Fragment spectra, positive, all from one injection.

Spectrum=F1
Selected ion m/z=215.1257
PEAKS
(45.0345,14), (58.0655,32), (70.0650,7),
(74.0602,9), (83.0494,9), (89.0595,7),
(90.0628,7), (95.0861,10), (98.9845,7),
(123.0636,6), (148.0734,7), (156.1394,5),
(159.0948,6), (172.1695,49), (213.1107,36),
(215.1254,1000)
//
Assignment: Fragments with one fitting formula: 89.0595 C4H9O2+, 70.0650 C4H8N+, 58.0655 C3H8N+, 45.0345 C2H5O+. Often a marker: 70.0650 (proline immonium); isomers are possible. Retention time: 770 s.

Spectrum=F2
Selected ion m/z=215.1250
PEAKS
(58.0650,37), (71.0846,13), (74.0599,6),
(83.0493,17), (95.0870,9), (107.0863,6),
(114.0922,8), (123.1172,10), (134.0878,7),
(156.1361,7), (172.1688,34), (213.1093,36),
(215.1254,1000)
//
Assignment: Fragments with one fitting formula: 71.0846 C5H11+, 58.0650 C3H8N+. Retention time: 772 s.

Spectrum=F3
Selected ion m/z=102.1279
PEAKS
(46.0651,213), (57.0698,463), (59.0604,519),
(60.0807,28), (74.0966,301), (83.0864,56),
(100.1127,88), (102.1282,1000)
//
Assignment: Ion C6H16N+, likely [M+H]+ of C6H15N; structure open. Likely class: Organonitrogen compounds. This scan alone may not settle the call. Confidence 0.89. Retention time: 773 s.
Candidates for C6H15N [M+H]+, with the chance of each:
N,N-dimethylbutylamine, CCCCN(C)C (0.07)
hexylamine, CCCCCCN (0.04)
not listed (0.89)
Assigned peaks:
46.0651 = C2H8N+ loss of C4H8
57.0698 = C4H9+ loss of C2H7N
60.0807 = C3H10N+ loss of C3H6
74.0966 = C4H12N+ loss of C2H4
102.1282 = C6H16N+ (precursor)

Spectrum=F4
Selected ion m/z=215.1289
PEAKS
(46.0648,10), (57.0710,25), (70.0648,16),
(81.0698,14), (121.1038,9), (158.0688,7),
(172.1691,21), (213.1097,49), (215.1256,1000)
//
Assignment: Fragments with one fitting formula: 81.0698 C6H9+, 70.0648 C4H8N+, 57.0710 C4H9+, 46.0648 C2H8N+. Often a marker: 70.0648 (proline immonium); isomers are possible. Retention time: 780 s.

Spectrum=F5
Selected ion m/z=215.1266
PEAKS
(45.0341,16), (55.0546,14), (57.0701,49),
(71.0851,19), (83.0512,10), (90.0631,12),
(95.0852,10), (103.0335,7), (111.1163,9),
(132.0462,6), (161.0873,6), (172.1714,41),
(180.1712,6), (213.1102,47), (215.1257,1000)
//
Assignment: Fragments with one fitting formula: 111.1163 C8H15+, 95.0852 C7H11+, 71.0851 C5H11+, 57.0701 C4H9+, 55.0546 C4H7+, 45.0341 C2H5O+. Retention time: 782 s.

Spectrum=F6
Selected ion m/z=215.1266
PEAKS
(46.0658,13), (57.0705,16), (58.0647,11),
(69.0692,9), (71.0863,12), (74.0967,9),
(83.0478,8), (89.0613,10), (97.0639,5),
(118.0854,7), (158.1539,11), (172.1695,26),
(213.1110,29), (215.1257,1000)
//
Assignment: Neutral losses: C6H10O4 to 69.0692. Fragments with one fitting formula: 74.0967 C4H12N+, 71.0863 C5H11+, 69.0692 C5H9+, 58.0647 C3H8N+, 57.0705 C4H9+, 46.0658 C2H8N+. Retention time: 789 s.

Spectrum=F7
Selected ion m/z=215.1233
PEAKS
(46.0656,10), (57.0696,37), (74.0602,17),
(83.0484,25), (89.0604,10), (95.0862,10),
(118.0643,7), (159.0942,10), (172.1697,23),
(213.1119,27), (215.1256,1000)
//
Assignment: Fragments with one fitting formula: 95.0862 C7H11+, 74.0602 C3H8NO+, 57.0696 C4H9+, 46.0656 C2H8N+. Retention time: 795 s.

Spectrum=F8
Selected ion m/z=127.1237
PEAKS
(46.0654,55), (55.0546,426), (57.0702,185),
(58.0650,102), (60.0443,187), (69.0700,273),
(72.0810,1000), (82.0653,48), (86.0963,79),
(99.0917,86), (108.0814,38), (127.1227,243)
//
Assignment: Ion C7H15N2+, likely [M+H]+ of C7H14N2; structure open. Confidence 0.86. Retention time: 801 s.
Assigned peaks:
46.0654 = C2H8N+ loss of C5H7N
55.0546 = C4H7+ loss of C3H8N2
57.0702 = C4H9+ loss of C3H6N2
58.0650 = C3H8N+ loss of C4H7N
69.0700 = C5H9+ loss of C2H6N2
72.0810 = C4H10N+ loss of C3H5N
82.0653 = C5H8N+ loss of C2H7N
86.0963 = C5H12N+ loss of C2H3N
99.0917 = C5H11N2+ loss of C2H4
127.1227 = C7H15N2+ (precursor)

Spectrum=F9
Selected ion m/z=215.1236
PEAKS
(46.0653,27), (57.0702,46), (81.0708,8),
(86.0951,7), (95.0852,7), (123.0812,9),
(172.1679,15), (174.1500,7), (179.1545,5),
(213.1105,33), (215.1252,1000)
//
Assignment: Fragments with one fitting formula: 123.0812 C8H11O+, 81.0708 C6H9+, 46.0653 C2H8N+. Retention time: 804 s.

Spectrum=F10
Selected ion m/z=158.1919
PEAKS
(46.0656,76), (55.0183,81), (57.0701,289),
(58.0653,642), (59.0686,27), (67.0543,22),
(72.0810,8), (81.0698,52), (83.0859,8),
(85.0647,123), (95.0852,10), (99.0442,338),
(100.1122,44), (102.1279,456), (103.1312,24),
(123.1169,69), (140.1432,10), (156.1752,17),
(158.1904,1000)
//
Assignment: Ion C10H24N+, likely [M+H]+ of C10H23N; structure open. Confidence 0.85. Retention time: 805 s.
Candidates, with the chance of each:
Decylamine, CCCCCCCCCCN as [M+H]+ (0.12)
N,N-dimethyloctan-1-amine, CCCCCCCCN(C)C as [M+H]+ (0.04)
dibutyl(dimethyl)azanium, CCCC[N+](C)(C)CCCC as [M]+ (0.03)
not listed (0.81)
Assigned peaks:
46.0656 = C2H8N+ loss of C8H16
57.0701 = C4H9+ loss of C6H15N
58.0653 = C3H8N+ loss of C7H16
100.1122 = C6H14N+ loss of C4H10
102.1279 = C6H16N+ loss of C4H8
158.1904 = C10H24N+ (precursor)

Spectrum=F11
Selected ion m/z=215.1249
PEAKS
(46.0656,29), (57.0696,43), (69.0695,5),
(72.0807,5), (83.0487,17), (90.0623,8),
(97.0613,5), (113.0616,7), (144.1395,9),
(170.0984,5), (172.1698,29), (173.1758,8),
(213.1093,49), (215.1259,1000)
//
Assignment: Ion formula probably C9H20NaO4+. Retention time: 810 s.

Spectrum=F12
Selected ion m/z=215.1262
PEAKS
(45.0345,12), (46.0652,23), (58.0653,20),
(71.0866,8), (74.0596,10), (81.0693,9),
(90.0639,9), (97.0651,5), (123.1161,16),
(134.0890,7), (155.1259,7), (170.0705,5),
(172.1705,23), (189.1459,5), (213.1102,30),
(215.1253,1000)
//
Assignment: Neutral losses: C2H7N to 170.0705. Fragments with one fitting formula: 71.0866 C5H11+, 58.0653 C3H8N+, 46.0652 C2H8N+, 45.0345 C2H5O+. Retention time: 818 s.

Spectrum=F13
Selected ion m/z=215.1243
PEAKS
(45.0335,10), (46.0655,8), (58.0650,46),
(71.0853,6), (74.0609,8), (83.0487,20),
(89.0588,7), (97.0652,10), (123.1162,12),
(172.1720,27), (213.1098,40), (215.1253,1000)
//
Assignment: Fragments with one fitting formula: 89.0588 C4H9O2+, 71.0853 C5H11+, 46.0655 C2H8N+, 45.0335 C2H5O+. Often a marker: 89.0588 (polyethylene glycol unit); isomers are possible. Retention time: 823 s.

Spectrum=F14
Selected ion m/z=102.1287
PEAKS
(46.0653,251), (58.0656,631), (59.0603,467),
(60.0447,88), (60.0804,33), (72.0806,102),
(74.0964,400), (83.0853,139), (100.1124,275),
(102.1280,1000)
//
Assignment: Ion C6H16N+, likely [M+H]+ of C6H15N; structure open. Likely class: Organonitrogen compounds. Confidence 0.90. Retention time: 831 s.
Candidates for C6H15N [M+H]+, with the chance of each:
Triethylamine, CCN(CC)CC (0.26)
hexylamine, CCCCCCN (0.26)
not listed (0.48)
Assigned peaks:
46.0653 = C2H8N+ loss of C4H8
58.0656 = C3H8N+ loss of C3H8
60.0804 = C3H10N+ loss of C3H6
72.0806 = C4H10N+ loss of C2H6
74.0964 = C4H12N+ loss of C2H4
102.1280 = C6H16N+ (precursor)

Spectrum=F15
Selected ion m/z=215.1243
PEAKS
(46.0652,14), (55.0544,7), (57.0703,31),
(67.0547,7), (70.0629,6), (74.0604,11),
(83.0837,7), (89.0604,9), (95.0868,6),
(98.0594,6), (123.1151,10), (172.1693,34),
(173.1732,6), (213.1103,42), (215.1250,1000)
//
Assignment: Neutral losses: C5H8O4 to 83.0837. Fragments with one fitting formula: 95.0868 C7H11+, 89.0604 C4H9O2+, 57.0703 C4H9+, 46.0652 C2H8N+. Often a marker: 89.0604 (polyethylene glycol unit); isomers are possible. Retention time: 844 s.

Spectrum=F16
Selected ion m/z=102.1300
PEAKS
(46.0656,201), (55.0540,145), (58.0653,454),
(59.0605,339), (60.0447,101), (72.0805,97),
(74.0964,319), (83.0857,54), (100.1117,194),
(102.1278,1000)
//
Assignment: Ion C6H16N+, likely [M+H]+ of C6H15N; structure open. Confidence 0.89. Retention time: 847 s.
Candidates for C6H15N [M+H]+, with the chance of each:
Triethylamine, CCN(CC)CC (0.26)
hexylamine, CCCCCCN (0.26)
not listed (0.48)
Assigned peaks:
46.0656 = C2H8N+ loss of C4H8
55.0540 = C4H7+ loss of C2H9N
58.0653 = C3H8N+ loss of C3H8
72.0805 = C4H10N+ loss of C2H6
74.0964 = C4H12N+ loss of C2H4
102.1278 = C6H16N+ (precursor)

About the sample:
Species: Taonia atomaria
Acquired on: LCMS-qTOF
Preparation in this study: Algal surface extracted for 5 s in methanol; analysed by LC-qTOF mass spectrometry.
This injection: material: algal surface extract; extract: methanol, 5 s surface dip
Study: Taonia atomaria EMPREINTES project
